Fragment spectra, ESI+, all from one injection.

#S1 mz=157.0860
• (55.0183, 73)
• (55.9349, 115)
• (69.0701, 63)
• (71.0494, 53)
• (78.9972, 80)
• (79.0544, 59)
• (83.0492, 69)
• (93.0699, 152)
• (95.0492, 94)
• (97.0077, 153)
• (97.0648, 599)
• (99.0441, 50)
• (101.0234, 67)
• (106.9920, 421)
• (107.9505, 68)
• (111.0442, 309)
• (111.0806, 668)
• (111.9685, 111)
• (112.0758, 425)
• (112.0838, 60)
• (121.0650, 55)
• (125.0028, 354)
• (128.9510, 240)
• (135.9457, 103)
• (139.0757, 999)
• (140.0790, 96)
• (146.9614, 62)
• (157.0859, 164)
Ion C8H13O3+, likely [M+H]+ of C8H12O3; structure open. RT 57 s.
Possible structures for C8H12O3 [M+H]+ (probability): 6-(2-oxopropyl)oxan-2-one, CC(=O)CC1CCCC(=O)O1 0.13; 5-butanoyloxolan-2-one, CCCC(=O)C1CCC(=O)O1 0.08; 3-(3-oxobutyl)oxolan-2-one, CC(=O)CCC1CCOC1=O 0.04; not listed 0.75
Peak assignments: 157.0859: C8H13O3+ precursor; 139.0757: C8H11O2+ loss of H2O; 121.0650: C8H9O+ loss of 2 H2O; 111.0806: C7H11O+ loss of CH2O2; 111.0442: C6H7O2+ loss of C2H6O; 101.0234: C4H5O3+ loss of C4H8; 99.0441: C5H7O2+ loss of C3H6O; 97.0648: C6H9O+ loss of C2H4O2; 95.0492: C6H7O+ loss of C2H6O2; 93.0699: C7H9+ loss of CH2O2 + H2O; 83.0492: C5H7O+ loss of C3H6O2; 79.0544: C6H7+ loss of C2H6O3; 71.0494: C4H7O+ loss of C4H6O2; 69.0701: C5H9+ loss of C3H4O3; 55.0183: C3H3O+ loss of C5H10O2

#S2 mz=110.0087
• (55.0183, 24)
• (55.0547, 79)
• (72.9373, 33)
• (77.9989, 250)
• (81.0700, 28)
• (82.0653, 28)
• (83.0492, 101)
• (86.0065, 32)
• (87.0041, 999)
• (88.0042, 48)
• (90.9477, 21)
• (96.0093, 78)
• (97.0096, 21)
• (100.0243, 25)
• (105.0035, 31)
Probably not a sample metabolite as such: magnesium adduct ion, MgC3H4NO2+. RT 53 s.

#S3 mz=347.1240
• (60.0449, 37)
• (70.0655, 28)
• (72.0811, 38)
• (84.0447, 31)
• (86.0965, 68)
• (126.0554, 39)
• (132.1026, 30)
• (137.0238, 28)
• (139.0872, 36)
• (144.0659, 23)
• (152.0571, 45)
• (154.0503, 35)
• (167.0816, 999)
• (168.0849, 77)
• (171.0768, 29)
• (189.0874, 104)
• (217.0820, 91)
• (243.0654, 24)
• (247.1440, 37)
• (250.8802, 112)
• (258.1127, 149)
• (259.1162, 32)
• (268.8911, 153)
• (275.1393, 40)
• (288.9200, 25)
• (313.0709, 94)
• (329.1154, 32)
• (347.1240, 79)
Ion C17H19N2O6+, likely [M+H]+ of C17H18N2O6; structure open. RT 51 s.
Peak assignments: 347.1240: C17H19N2O6+ precursor; 258.1127: C15H16NO3+ loss of C2H3NO3; 217.0820: C8H13N2O5+ loss of C9H6O; 189.0874: C7H13N2O4+ loss of C10H6O2; 167.0816: C8H11N2O2+ loss of C9H8O4; 86.0965: C5H12N+

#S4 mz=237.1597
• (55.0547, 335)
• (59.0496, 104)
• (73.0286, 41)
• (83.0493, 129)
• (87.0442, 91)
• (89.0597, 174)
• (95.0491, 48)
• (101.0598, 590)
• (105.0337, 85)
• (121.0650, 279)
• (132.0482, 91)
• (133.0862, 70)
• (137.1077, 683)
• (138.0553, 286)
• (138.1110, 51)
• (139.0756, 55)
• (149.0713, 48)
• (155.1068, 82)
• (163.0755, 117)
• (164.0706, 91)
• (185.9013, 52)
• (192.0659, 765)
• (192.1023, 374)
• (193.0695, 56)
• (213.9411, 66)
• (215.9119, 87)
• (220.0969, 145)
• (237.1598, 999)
Best ion formula, uncertain: C13H21N2O2+. RT 51 s.
Peak assignments: 237.1598: C13H21N2O2+ precursor; 192.1023: C11H14NO2+ loss of C2H7N; 164.0706: C9H10NO2+ loss of C4H11N; 163.0755: C10H11O2+ loss of C3H10N2; 155.1068: C9H15O2+ loss of C4H6N2; 149.0713: C8H9N2O+ loss of C5H12O; 139.0756: C8H11O2+ loss of C5H10N2; 138.0553: C7H8NO2+ loss of C6H13N; 137.1077: C8H13N2+ loss of C5H8O2; 121.0650: C8H9O+ loss of C5H12N2O; 105.0337: C7H5O+ loss of C6H16N2O; 101.0598: C5H9O2+ loss of C8H12N2; 95.0491: C6H7O+ loss of C7H14N2O; 87.0442: C4H7O2+ loss of C9H14N2; 83.0493: C5H7O+ loss of C8H14N2O; 73.0286: C3H5O2+ loss of C10H16N2; 59.0496: C3H7O+ loss of C10H14N2O; 55.0547: C4H7+ loss of C9H14N2O2

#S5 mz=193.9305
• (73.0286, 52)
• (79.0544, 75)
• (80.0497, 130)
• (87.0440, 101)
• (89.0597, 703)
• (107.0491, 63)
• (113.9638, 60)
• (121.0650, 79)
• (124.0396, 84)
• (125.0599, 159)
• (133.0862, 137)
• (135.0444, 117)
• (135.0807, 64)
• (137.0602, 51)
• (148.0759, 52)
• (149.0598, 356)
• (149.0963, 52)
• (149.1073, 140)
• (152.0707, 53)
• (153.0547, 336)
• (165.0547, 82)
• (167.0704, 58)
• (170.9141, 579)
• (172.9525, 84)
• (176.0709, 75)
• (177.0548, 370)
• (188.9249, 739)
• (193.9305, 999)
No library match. No formula scored well. RT 58 s.

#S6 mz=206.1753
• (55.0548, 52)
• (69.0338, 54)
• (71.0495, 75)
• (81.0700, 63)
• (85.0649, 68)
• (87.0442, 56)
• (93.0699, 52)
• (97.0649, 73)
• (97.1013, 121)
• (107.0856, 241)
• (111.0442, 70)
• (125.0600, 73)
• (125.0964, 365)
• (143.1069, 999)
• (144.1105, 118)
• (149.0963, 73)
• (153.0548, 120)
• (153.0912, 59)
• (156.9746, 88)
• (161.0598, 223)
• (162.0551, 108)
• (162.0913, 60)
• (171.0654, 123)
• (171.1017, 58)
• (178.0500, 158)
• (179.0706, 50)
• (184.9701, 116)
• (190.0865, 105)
Ion C10H24NO3+, likely [M+NH4]+ of C10H20O3; structure open. RT 53 s.
Peak assignments: 143.1069: C8H15O2+ loss of C2H9NO; 125.0964: C8H13O+ loss of C2H11NO2; 107.0856: C8H11+ loss of C2H13NO3; 97.1013: C7H13+ loss of C3H11NO3; 97.0649: C6H9O+ loss of C4H15NO2; 93.0699: C7H9+ loss of C3H15NO3; 87.0442: C4H7O2+ loss of C6H17NO; 85.0649: C5H9O+ loss of C5H15NO2; 81.0700: C6H9+ loss of C4H15NO3; 71.0495: C4H7O+ loss of C6H17NO2; 69.0338: C4H5O+ loss of C6H19NO2; 55.0548: C4H7+ loss of C6H17NO3

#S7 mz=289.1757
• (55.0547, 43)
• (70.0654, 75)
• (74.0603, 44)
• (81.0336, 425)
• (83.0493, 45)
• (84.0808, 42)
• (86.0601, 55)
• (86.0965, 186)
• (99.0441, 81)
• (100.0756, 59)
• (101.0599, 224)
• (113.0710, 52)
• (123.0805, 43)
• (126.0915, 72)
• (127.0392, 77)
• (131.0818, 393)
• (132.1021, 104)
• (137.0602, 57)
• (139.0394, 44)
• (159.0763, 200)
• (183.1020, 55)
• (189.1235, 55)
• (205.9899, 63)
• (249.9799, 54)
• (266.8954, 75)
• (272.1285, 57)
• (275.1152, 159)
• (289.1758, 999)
Best ion formula, uncertain: C13H25N2O5+. This scan alone may not settle the call. RT 50 s.
Peak assignments: 289.1758: C13H25N2O5+ precursor; 189.1235: C8H17N2O3+ loss of C5H8O2; 183.1020: C10H15O3+ loss of C3H10N2O2; 159.0763: C6H11N2O3+ loss of C7H14O2; 139.0394: C7H7O3+ loss of C6H18N2O2; 137.0602: C8H9O2+ loss of C5H16N2O3; 132.1021: C6H14NO2+ loss of C7H11NO3; 131.0818: C5H11N2O2+ loss of C8H14O3; 127.0392: C6H7O3+ loss of C7H18N2O2; 126.0915: C7H12NO+ loss of C6H13NO4; 123.0805: C8H11O+ loss of C5H14N2O4; 113.0710: C5H9N2O+ loss of C8H16O4; 101.0599: C5H9O2+ loss of C8H16N2O3; 100.0756: C5H10NO+ loss of C8H15NO4; 99.0441: C5H7O2+ loss of C8H18N2O3; 86.0965: C5H12N+; 86.0601: C4H8NO+; 84.0808: C5H10N+; 83.0493: C5H7O+; 81.0336: C5H5O+; 74.0603: C3H8NO+; 70.0654: C4H8N+; 55.0547: C4H7+

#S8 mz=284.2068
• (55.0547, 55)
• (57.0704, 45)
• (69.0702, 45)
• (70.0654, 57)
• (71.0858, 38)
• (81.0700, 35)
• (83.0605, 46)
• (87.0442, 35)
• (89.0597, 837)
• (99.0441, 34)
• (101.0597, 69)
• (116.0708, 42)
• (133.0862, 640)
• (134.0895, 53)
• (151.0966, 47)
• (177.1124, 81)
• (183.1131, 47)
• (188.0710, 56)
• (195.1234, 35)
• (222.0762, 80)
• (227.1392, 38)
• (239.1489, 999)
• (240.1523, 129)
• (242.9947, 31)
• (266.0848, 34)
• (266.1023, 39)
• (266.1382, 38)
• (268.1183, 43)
Tentatively 3,6,9,12,15-Pentaoxaheptadecan-1-ol, CCOCCOCCOCCOCCOCCO (C12H26O6, [M+NH4]+). Likely class: Organooxygen compounds. RT 54 s.
Possible structures for C12H26O6 [M+NH4]+ (probability): 3,6,9,12,15-Pentaoxaheptadecan-1-ol, CCOCCOCCOCCOCCOCCO 0.52; not listed 0.48
Peak assignments: 239.1489: C10H23O6+ loss of C2H7N; 151.0966: C6H15O4+ loss of C6H15NO2; 133.0862: C6H13O3+ loss of C6H17NO3; 101.0597: C5H9O2+ loss of C7H21NO4; 89.0597: C4H9O2+ loss of C8H21NO4; 69.0702: C5H9+; 57.0704: C4H9+; 55.0547: C4H7+

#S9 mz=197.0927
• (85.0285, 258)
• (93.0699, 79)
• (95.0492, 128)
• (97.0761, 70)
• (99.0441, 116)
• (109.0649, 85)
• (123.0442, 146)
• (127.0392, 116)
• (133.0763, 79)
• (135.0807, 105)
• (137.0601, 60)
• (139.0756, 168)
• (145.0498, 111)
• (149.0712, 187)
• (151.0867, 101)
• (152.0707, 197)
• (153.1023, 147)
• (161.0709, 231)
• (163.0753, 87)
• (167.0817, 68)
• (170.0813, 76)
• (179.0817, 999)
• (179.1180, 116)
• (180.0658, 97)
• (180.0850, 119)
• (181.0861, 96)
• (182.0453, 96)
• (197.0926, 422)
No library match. Ranked ion formulas (unconfirmed): C9H13N2O3+ (76% of fragment height). If right, neutral C9H12N2O3, [M+H]+. Under C9H13N2O3+: fragments: 180.0658 C9H10NO3+, 179.0817 C9H11N2O2+, 170.0813 C8H12NO3+, 167.0817 C8H11N2O2+, 161.0709 C9H9N2O+, 153.1023 C8H13N2O+, 152.0707 C8H10NO2+, 151.0867 C8H11N2O+, 149.0712 C8H9N2O+, 139.0756 C8H11O2+, 137.0601 C8H9O2+, 133.0763 C8H9N2+, 127.0392 C6H7O3+, 123.0442 C7H7O2+, 109.0649 C7H9O+, 99.0441 C5H7O2+, 97.0761 C5H9N2+, 95.0492 C6H7O+, 93.0699 C7H9+, 85.0285 C4H5O2+. Precursor loses H2O to 179.0817, 2 H2O to 161.0709, CO2 to 153.1023, CH3NO to 152.0707. RT 50 s.

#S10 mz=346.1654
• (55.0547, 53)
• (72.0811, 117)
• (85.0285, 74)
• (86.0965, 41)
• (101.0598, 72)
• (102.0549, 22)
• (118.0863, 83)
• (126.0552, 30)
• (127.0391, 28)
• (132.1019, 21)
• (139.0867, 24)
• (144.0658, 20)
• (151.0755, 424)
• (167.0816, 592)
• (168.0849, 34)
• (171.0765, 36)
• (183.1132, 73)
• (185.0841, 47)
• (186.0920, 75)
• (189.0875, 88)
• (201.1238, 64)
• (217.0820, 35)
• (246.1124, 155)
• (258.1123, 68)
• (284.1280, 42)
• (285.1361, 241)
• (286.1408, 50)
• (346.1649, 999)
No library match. No formula scored well. By mass alone: 171.0765 C7H11N2O3+, 167.0816 C8H11N2O2+, 151.0755 C9H11O2+, 126.0552 C6H8NO2+, 118.0863 C5H12NO2+, 101.0598 C5H9O2+, 86.0965 C5H12N+, 85.0285 C4H5O2+, 72.0811 C4H10N+, 55.0547 C4H7+. RT 59 s.

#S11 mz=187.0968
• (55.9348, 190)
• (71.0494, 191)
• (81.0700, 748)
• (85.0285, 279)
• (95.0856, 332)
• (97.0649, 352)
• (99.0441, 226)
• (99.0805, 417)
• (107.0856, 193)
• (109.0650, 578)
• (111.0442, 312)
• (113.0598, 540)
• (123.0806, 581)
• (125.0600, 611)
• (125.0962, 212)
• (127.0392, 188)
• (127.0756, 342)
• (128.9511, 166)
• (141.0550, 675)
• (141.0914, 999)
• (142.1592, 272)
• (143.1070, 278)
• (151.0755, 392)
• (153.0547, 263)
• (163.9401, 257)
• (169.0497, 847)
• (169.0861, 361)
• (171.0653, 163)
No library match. No formula scored well. Precursor loses 2 H2O to 151.0755, CH2O2 to 141.0914, C2H6O to 141.0550, CH2O2 + H2O to 123.0806. By mass alone: 171.0653 C8H11O4+, 169.0861 C9H13O3+, 143.1070 C8H15O2+, 141.0914 C8H13O2+, 141.0550 C7H9O3+, 127.0756 C7H11O2+, 127.0392 C6H7O3+, 125.0962 C8H13O+, 125.0600 C7H9O2+, 123.0806 C8H11O+, 113.0598 C6H9O2+, 111.0442 C6H7O2+, 109.0650 C7H9O+, 107.0856 C8H11+, 99.0805 C6H11O+, 99.0441 C5H7O2+, 97.0649 C6H9O+, 95.0856 C7H11+, 85.0285 C4H5O2+, 81.0700 C6H9+, 71.0494 C4H7O+. RT 58 s.

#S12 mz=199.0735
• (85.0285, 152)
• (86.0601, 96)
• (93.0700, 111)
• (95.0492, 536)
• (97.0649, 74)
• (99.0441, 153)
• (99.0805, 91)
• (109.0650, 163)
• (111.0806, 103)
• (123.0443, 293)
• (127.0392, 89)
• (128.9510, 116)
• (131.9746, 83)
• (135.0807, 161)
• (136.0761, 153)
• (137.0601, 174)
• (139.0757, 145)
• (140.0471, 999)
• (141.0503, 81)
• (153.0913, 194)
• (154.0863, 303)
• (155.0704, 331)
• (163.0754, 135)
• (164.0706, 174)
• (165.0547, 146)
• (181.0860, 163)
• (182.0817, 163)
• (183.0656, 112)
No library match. No formula scored well. By mass alone: 137.0601 C8H9O2+, 136.0761 C8H10NO+, 135.0807 C9H11O+, 127.0392 C6H7O3+, 123.0443 C7H7O2+, 111.0806 C7H11O+, 109.0650 C7H9O+, 99.0441 C5H7O2+, 97.0649 C6H9O+, 95.0492 C6H7O+, 93.0700 C7H9+, 85.0285 C4H5O2+. Commonly read as 136.0761 (tyrosine immonium), though other structures fit. RT 57 s.

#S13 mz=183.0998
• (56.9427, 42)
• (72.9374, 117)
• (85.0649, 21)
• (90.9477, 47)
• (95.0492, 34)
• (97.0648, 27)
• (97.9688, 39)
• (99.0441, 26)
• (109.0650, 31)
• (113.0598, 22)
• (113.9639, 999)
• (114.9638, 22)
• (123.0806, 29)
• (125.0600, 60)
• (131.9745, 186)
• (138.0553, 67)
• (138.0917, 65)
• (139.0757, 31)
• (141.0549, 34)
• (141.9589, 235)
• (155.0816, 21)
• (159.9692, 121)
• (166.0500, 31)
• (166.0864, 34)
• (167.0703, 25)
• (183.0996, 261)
Likely inorganic or metal-containing ion. RT 52 s.

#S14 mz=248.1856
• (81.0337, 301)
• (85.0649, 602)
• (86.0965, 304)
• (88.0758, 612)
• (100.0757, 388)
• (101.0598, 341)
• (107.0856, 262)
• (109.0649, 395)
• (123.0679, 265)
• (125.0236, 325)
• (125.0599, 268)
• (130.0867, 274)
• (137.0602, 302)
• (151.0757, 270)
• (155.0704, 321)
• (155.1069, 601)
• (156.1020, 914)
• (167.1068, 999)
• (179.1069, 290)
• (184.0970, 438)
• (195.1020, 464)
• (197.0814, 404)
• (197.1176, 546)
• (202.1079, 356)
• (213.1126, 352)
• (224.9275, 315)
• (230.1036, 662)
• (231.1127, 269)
Best ion formula, uncertain: C12H26NO4+. RT 52 s.
Peak assignments: 167.1068: C10H15O2+ loss of C2H11NO2; 155.1069: C9H15O2+ loss of C3H11NO2; 130.0867: C6H12NO2+ loss of C6H14O2; 125.0599: C7H9O2+ loss of C5H17NO2; 123.0679: C7H9NO+•; 109.0649: C7H9O+ loss of C5H17NO3; 107.0856: C8H11+ loss of C4H15NO4; 101.0598: C5H9O2+ loss of C7H17NO2; 100.0757: C5H10NO+ loss of C7H16O3; 88.0758: C4H10NO+ loss of C8H16O3; 86.0965: C5H12N+ loss of C7H14O4; 85.0649: C5H9O+ loss of C7H17NO3; 81.0337: C5H5O+ loss of C7H21NO3

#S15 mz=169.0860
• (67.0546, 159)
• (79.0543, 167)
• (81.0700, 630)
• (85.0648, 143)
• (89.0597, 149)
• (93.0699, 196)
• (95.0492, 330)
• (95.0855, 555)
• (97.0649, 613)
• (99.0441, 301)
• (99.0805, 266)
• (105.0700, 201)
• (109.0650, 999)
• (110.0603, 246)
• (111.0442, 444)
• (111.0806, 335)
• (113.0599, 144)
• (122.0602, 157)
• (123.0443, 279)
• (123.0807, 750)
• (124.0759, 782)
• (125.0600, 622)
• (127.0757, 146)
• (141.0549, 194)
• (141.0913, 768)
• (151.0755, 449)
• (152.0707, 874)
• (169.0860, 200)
Ion C9H13O3+, likely [M+H]+ of C9H12O3; structure open. RT 53 s.
Peak assignments: 169.0860: C9H13O3+ precursor; 151.0755: C9H11O2+ loss of H2O; 141.0913: C8H13O2+ loss of CO; 141.0549: C7H9O3+ loss of C2H4; 127.0757: C7H11O2+ loss of C2H2O; 125.0600: C7H9O2+ loss of C2H4O; 123.0807: C8H11O+ loss of CH2O2; 123.0443: C7H7O2+ loss of C2H6O; 113.0599: C6H9O2+ loss of C3H4O; 111.0806: C7H11O+ loss of C2H2O2; 111.0442: C6H7O2+ loss of C3H6O; 109.0650: C7H9O+ loss of C2H4O2; 105.0700: C8H9+ loss of CH2O2 + H2O; 99.0805: C6H11O+ loss of C3H2O2; 99.0441: C5H7O2+ loss of C4H6O; 97.0649: C6H9O+ loss of C3H4O2; 95.0855: C7H11+ loss of C2H2O3; 95.0492: C6H7O+ loss of C3H6O2; 93.0699: C7H9+ loss of C2H4O3; 89.0597: C4H9O2+ loss of C5H4O; 85.0648: C5H9O+ loss of C4H4O2; 81.0700: C6H9+ loss of C3H4O3; 79.0543: C6H7+ loss of C3H6O3; 67.0546: C5H7+ loss of C4H6O3

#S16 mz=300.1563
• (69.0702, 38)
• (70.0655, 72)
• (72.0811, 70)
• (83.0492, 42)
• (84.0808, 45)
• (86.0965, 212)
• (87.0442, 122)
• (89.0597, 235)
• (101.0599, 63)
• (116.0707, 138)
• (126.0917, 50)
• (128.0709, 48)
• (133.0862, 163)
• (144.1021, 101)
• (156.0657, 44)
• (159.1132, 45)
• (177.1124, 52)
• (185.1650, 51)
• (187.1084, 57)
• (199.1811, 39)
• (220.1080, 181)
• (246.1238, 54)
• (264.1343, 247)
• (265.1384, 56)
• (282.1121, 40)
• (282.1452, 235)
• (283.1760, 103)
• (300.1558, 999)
Best ion formula, uncertain: C13H22N3O5+. This scan alone may not settle the call. RT 57 s.
Peak assignments: 300.1558: C13H22N3O5+ precursor; 282.1452: C13H20N3O4+ loss of H2O; 264.1343: C13H18N3O3+ loss of 2 H2O; 246.1238: C13H16N3O2+ loss of 3 H2O; 220.1080: C11H14N3O2+ loss of C2H8O3; 187.1084: C8H15N2O3+ loss of C5H7NO2; 185.1650: C10H21N2O+ loss of C3HNO4; 177.1124: C8H17O4+ loss of C5H5N3O; 159.1132: C7H15N2O2+ loss of C6H7NO3; 156.0657: C7H10NO3+ loss of C6H12N2O2; 144.1021: C7H14NO2+ loss of C6H8N2O3; 133.0862: C6H13O3+ loss of C7H9N3O2; 128.0709: C6H10NO2+ loss of C7H12N2O3; 126.0917: C7H12NO+ loss of C6H10N2O4; 116.0707: C5H10NO2+ loss of C8H12N2O3; 101.0599: C5H9O2+ loss of C8H13N3O3; 89.0597: C4H9O2+; 87.0442: C4H7O2+; 86.0965: C5H12N+; 84.0808: C5H10N+; 83.0492: C5H7O+; 72.0811: C4H10N+; 70.0655: C4H8N+; 69.0702: C5H9+

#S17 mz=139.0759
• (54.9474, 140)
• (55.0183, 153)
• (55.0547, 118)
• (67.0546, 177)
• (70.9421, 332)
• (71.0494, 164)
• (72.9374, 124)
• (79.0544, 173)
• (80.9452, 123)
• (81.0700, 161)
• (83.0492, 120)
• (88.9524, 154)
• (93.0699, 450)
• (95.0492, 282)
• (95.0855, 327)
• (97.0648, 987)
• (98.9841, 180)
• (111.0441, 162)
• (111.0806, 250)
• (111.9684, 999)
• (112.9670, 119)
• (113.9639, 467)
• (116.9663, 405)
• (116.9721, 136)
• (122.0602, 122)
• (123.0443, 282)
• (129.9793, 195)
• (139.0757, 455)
Best ion formula, uncertain: C8H11O2+. This spectrum alone may not be enough to confirm it. RT 58 s.
Peak assignments: 139.0757: C8H11O2+ precursor; 123.0443: C7H7O2+ loss of CH4; 111.0806: C7H11O+ loss of CO; 111.0441: C6H7O2+ loss of C2H4; 97.0648: C6H9O+ loss of C2H2O; 95.0855: C7H11+ loss of CO2; 95.0492: C6H7O+ loss of C2H4O; 93.0699: C7H9+ loss of CH2O2; 83.0492: C5H7O+ loss of C3H4O; 81.0700: C6H9+ loss of C2H2O2; 79.0544: C6H7+ loss of C2H4O2; 71.0494: C4H7O+ loss of C4H4O; 67.0546: C5H7+ loss of C3H4O2; 55.0547: C4H7+ loss of C4H4O2; 55.0183: C3H3O+ loss of C5H8O

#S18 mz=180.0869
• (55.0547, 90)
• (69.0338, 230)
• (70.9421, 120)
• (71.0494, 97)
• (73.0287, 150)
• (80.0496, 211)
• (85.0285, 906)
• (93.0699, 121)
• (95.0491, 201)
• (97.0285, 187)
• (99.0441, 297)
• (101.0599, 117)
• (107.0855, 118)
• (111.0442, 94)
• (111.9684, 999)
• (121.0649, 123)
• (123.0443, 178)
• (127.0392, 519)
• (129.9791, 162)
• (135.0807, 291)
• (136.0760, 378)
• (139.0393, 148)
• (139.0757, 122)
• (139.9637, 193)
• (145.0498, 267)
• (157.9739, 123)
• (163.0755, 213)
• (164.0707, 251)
Composition C6H14NO5+; not identified further. RT 56 s.

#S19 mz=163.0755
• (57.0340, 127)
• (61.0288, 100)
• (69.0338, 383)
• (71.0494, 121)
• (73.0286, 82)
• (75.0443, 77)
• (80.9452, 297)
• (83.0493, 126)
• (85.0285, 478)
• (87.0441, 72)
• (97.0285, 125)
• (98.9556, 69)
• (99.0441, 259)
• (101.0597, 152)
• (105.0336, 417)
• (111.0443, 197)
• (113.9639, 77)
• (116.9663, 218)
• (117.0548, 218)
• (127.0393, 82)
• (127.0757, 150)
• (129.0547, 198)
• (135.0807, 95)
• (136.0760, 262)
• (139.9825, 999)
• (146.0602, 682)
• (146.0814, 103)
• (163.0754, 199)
Best ion formula, uncertain: C10H11O2+. Some main peaks are unassigned, so the spectrum may be mixed. RT 53 s.

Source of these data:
Species: Homo sapiens
Instrument: Q Exactive
Study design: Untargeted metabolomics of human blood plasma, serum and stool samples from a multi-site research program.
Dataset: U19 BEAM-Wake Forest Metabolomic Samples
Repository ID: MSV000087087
